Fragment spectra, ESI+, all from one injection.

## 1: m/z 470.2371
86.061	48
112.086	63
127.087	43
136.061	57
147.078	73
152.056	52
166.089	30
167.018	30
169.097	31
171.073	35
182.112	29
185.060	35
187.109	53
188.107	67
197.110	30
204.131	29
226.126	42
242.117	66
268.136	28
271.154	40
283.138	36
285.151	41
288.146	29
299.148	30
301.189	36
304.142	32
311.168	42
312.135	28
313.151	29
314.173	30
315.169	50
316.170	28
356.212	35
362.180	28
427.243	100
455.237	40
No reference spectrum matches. Formula: undetermined. By mass alone: 127.087 C6H11N2O+. It comes off at 1.2 min.

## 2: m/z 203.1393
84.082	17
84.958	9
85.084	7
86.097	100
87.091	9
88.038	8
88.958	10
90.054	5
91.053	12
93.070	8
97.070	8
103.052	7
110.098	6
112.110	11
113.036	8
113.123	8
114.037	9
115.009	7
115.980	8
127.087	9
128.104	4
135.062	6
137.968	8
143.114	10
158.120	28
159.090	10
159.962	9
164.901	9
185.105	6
Ion C9H19N2O3+, likely [M+H]+ of C9H18N2O3; structure open. Likely class: Carboxylic acids and derivatives. (p = 0.75). It comes off at 1.1 min.
Candidates for C9H18N2O3 [M+H]+, with the chance of each: Leu-ala, CC(C)CC(N)C(=O)NC(C)C(=O)O: 0.11; Ala-Ile, CCC(C)C(NC(=O)C(C)N)C(=O)O: 0.06; CC(C)CNCC(=O)NC(C)C(=O)O (in silico): 0.04; something else: 0.79
Annotated peaks: 127.087 C6H11N2O+ (C3H8O2 lost); 93.070 C7H9+ (C2H10N2O3 lost); 87.091 C4H11N2+ (C5H8O3 lost); 86.097 C5H12N+ (C4H7NO3 lost)

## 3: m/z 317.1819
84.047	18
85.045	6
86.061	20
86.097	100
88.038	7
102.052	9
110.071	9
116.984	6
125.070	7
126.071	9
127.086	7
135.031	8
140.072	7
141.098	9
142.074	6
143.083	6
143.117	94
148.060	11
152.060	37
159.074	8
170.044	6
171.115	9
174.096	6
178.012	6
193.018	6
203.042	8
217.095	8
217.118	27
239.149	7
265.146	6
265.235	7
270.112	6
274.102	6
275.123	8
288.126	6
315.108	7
Ion C13H25N4O5+, likely [M+H]+ of C13H24N4O5; structure open. A better scan would help confirm this. (p = 0.89). It comes off at 1.2 min.
Candidates for C13H24N4O5 [M+H]+, with the chance of each: Gly-Leu-Gln, CC(C)CC(NC(=O)CN)C(=O)NC(CCC(N)=O)C(=O)O: 0.14; Gly-Ile-Gln, CCC(C)C(NC(=O)CN)C(=O)NC(CCC(N)=O)C(=O)O: 0.10; something else: 0.76
Annotated peaks: 217.118 C9H17N2O4+ (C4H8N2O lost); 203.042 C5H7N4O5+ (C8H18 lost); 170.044 C7H8NO4+ (C6H17N3O lost); 148.060 C5H10NO4+ (C8H15N3O lost); 143.117 C7H15N2O+ (C6H10N2O4 lost); 127.086 C6H11N2O+ (C7H14N2O4 lost); 125.070 C6H9N2O+ (C7H16N2O4 lost); 110.071 C5H8N3+; 86.097 C5H12N+; 86.061 C4H8NO+

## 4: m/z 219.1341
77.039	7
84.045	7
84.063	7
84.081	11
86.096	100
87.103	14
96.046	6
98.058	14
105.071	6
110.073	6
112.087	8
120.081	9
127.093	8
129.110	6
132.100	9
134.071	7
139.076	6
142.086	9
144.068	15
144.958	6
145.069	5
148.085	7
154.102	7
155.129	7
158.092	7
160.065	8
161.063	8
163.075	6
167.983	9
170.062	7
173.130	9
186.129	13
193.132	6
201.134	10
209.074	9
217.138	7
Tentative composition C9H19N2O4+. (p = 0.67). It comes off at 1.0 min.
Annotated peaks: 142.086 C7H12NO2+ (C2H7NO2 lost); 139.076 C8H11O2+ (CH8N2O2 lost); 120.081 C8H10N+ (CH9NO4 lost); 86.096 C5H12N+ (C4H7NO4 lost); 84.081 C5H10N+ (C4H9NO4 lost); 84.045 C4H6NO+ (C5H13NO3 lost); 77.039 C6H5+ (C3H14N2O4 lost)

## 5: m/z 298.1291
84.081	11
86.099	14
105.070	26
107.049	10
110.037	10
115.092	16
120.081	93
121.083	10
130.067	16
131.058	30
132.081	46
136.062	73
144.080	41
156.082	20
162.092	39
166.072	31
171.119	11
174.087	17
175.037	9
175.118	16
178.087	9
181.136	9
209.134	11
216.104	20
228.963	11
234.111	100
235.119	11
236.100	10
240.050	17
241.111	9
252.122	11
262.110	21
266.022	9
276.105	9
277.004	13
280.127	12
Composition C14H20NO6+; not identified further. A better scan would help confirm this. (p = 0.92). It comes off at 1.2 min.
Annotated peaks: 252.122 C13H18NO4+ (CH2O2 lost); 240.050 C10H10NO6+ (C4H10 lost); 235.119 C13H17NO3+•; 234.111 C13H16NO3+ (CH2O2 + H2O lost); 178.087 C10H12NO2+ (C4H8O4 lost); 162.092 C10H12NO+ (C4H8O5 lost); 132.081 C9H10N+ (C5H10O6 lost); 120.081 C8H10N+ (C6H10O6 lost); 107.049 C7H7O+ (C7H13NO5 lost); 105.070 C8H9+ (C6H11NO6 lost); 84.081 C5H10N+

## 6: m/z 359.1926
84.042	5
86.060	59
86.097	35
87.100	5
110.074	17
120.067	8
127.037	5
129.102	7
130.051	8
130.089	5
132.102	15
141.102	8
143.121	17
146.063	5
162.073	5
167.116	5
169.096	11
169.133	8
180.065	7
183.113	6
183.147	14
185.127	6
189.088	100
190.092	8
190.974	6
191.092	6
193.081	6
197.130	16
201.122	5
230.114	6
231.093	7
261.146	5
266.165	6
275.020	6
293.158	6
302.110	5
Tentative composition C15H27N4O6+. A better scan would help confirm this. (p = 0.78). It comes off at 1.2 min.
Candidates for C15H26N4O6 [M+H]+, with the chance of each: CCC(C)C(NC(=O)CNC(=O)CNC(=O)C(C)NC(C)=O)C(=O)O (in silico): 0.08; COC(=O)C(C)NC(=O)C(C)NC(=O)C(C)NC(=O)C(C)NC(C)=O: 0.03; something else: 0.89
Annotated peaks: 261.146 C11H21N2O5+ (C4H6N2O lost); 230.114 C9H16N3O4+ (C6H11NO2 lost); 193.081 C6H13N2O5+ (C9H14N2O lost); 189.088 C7H13N2O4+ (C8H14N2O2 lost); 183.113 C9H15N2O2+ (C6H12N2O4 lost); 180.065 C9H10NO3+ (C6H17N3O3 lost); 169.133 C9H17N2O+ (C6H10N2O5 lost); 169.096 C8H13N2O2+ (C7H14N2O4 lost); 141.102 C7H13N2O+; 132.102 C6H14NO2+; 129.102 C6H13N2O+; 86.097 C5H12N+; 86.060 C4H8NO+

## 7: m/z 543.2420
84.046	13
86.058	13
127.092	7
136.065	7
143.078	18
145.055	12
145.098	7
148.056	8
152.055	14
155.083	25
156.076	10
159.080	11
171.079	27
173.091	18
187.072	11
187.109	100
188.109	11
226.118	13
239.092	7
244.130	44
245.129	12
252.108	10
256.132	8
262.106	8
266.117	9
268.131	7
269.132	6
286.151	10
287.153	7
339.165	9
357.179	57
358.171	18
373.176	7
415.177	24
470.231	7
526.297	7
Ion C22H35N6O10+, likely [M+H]+ of C22H34N6O10; structure open. A better scan would help confirm this. (p = 0.84). It comes off at 1.0 min.
Annotated peaks: 415.177 C12H27N6O10+ (C10H8 lost); 373.176 C20H25N2O5+ (C2H10N4O5 lost); 287.153 C20H19N2+; 286.151 C11H20N5O4+; 266.117 C17H16NO2+; 245.129 C14H17N2O2+; 244.130 C10H18N3O4+; 226.118 C10H16N3O3+; 187.109 C11H13N3+•; 173.091 C7H13N2O3+; 171.079 C10H9N3+•; 159.080 C11H11O+; 156.076 C6H10N3O2+; 152.055 C4H10NO5+

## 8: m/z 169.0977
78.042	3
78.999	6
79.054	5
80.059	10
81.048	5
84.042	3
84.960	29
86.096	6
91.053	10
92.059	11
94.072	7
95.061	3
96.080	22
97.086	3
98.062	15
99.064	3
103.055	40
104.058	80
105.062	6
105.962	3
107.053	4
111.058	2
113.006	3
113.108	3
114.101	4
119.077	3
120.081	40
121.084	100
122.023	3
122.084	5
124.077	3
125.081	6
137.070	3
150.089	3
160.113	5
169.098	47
Tentative composition C8H13N2O2+. It comes off at 1.2 min.

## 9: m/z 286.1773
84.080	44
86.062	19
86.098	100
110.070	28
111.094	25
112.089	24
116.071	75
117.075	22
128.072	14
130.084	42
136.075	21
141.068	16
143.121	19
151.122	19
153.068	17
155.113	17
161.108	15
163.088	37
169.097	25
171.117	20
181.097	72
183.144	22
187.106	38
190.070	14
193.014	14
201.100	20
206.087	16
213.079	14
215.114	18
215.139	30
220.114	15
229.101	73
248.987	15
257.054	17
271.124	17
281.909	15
Tentative composition C13H24N3O4+. A better scan would help confirm this. It comes off at 1.2 min.

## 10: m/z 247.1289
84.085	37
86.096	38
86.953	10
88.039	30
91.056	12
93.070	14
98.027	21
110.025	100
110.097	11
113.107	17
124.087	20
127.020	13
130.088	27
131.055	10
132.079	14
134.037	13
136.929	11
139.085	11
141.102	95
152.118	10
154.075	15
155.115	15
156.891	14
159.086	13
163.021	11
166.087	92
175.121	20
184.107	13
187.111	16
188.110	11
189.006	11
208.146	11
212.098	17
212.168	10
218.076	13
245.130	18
Composition C10H19N2O5+; not identified further. A better scan would help confirm this. It comes off at 1.2 min.

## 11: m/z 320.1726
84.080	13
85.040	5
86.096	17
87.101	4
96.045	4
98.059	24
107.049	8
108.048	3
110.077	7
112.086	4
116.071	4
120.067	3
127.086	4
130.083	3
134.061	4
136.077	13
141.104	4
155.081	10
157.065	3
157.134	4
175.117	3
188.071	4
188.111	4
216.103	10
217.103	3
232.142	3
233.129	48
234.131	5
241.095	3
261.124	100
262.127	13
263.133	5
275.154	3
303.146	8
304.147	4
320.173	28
Tentatively N=C(N)NCCCC1NC(=O)C(Cc2ccc(O)cc2)NC1=O or a related isomer (C15H21N5O3, [M+H]+). (p = 0.63). It comes off at 0.9 min.
Candidates for C15H21N5O3 [M+H]+, with the chance of each: N=C(N)NCCCC1NC(=O)C(Cc2ccc(O)cc2)NC1=O: 0.63; something else: 0.37
Annotated peaks: 320.173 C15H22N5O3+ precursor; 303.146 C15H19N4O3+ (NH3 lost); 261.124 C14H17N2O3+ (CH5N3 lost); 233.129 C13H17N2O2+ (C2H5N3O lost); 157.134 C8H17N2O+ (C7H5N3O2 lost); 155.081 C7H11N2O2+ (C8H11N3O lost); 112.086 C5H10N3+; 107.049 C7H7O+; 98.059 C5H8NO+; 86.096 C5H12N+; 85.040 C3H5N2O+; 84.080 C5H10N+

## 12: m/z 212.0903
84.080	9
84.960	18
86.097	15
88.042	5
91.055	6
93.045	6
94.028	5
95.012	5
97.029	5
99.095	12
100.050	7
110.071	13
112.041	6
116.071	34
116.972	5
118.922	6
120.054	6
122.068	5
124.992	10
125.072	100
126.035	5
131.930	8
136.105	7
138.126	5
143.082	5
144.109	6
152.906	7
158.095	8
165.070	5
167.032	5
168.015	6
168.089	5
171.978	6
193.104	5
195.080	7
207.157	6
Tentative composition C8H15NNaO4+. This ion alone may not settle the call. Much of the strong signal is not assigned to this ion. It comes off at 1.0 min.

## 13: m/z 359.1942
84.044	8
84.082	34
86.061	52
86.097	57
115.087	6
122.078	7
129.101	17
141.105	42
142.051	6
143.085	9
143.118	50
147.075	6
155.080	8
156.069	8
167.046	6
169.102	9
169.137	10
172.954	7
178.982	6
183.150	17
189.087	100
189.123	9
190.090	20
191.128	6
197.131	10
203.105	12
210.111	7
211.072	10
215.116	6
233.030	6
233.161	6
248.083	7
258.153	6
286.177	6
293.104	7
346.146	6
Tentative composition C15H27N4O6+. A better scan would help confirm this. (p = 0.76). It comes off at 1.2 min.
Candidates for C15H26N4O6 [M+H]+, with the chance of each: CCC(C)C(NC(=O)CNC(=O)CNC(=O)C(C)NC(C)=O)C(=O)O (in silico): 0.08; COC(=O)C(C)NC(=O)C(C)NC(=O)C(C)NC(=O)C(C)NC(C)=O: 0.03; something else: 0.89
Annotated peaks: 233.161 C9H21N4O3+ (C6H6O3 lost); 211.072 C9H11N2O4+ (C6H16N2O2 lost); 210.111 C11H16NO3+ (C4H11N3O3 lost); 191.128 C9H19O4+ (C6H8N4O2 lost); 189.123 C8H17N2O3+ (C7H10N2O3 lost); 189.087 C7H13N2O4+ (C8H14N2O2 lost); 183.150 C10H19N2O+ (C5H8N2O5 lost); 169.102 C13H13+ (C2H14N4O6 lost); 167.046 C7H7N2O3+ (C8H20N2O3 lost); 143.118 C7H15N2O+; 143.085 C11H11+; 142.051 C6H8NO3+; 115.087 C5H11N2O+; 86.097 C5H12N+; 86.061 C4H8NO+; 84.044 C4H6NO+

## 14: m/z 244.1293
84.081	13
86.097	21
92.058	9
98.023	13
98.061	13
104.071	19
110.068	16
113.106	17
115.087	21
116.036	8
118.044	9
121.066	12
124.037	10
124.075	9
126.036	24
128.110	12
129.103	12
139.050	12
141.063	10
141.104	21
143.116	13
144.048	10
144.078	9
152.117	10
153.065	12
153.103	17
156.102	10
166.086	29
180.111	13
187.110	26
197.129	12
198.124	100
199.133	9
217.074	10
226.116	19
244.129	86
Ion C10H18N3O4+, likely [M+H]+ of C10H17N3O4; structure open. (p = 0.72). It comes off at 1.1 min.
Annotated peaks: 244.129 C10H18N3O4+ precursor; 198.124 C9H16N3O2+ (CH2O2 lost); 166.086 C9H12NO2+ (CH6N2O2 lost); 156.102 C8H14NO2+ (C2H4N2O2 lost); 153.103 C8H13N2O+ (C2H5NO3 lost); 153.065 C7H9N2O2+ (C3H9NO2 lost); 144.078 C5H10N3O2+ (C5H8O2 lost); 139.050 C6H7N2O2+ (C4H11NO2 lost); 129.103 C6H13N2O+ (C4H5NO3 lost); 121.066 C8H9O+ (C2H9N3O3 lost); 115.087 C5H11N2O+ (C5H7NO3 lost); 104.071 C4H10NO2+ (C6H8N2O2 lost); 98.023 C4H4NO2+ (C6H14N2O2 lost); 84.081 C5H10N+ (C5H8N2O4 lost)

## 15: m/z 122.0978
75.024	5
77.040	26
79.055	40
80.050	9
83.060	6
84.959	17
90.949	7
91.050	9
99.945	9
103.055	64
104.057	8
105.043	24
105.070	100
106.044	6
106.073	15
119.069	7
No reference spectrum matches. Formula: undetermined. Mass differences fit NH3 to 105.070, C2H7N to 77.040. By mass alone: 105.070 C8H9+, 79.055 C6H7+. It comes off at 1.4 min.

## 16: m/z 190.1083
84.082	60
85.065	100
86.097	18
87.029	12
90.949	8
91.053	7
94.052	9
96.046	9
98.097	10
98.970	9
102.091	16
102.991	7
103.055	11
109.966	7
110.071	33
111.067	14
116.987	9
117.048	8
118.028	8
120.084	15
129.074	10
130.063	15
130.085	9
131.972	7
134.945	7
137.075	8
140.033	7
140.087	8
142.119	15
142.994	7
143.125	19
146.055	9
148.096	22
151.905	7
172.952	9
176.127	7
Composition C8H16NO4+; not identified further. A better scan would help confirm this. It comes off at 1.0 min.

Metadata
Source: Peptoniphilus sp. oral taxon 836
Mass spectrometer: maXis
Sample metadata: extract: methanol; time: 72 h anaerobic incubation; strain: Peptoniphilus sp. F0141; method: polar C18 reverse phase, positive ESI, maXis Q-ToF; medium: fecal culture medium with bile salts; material: bacterial culture
Data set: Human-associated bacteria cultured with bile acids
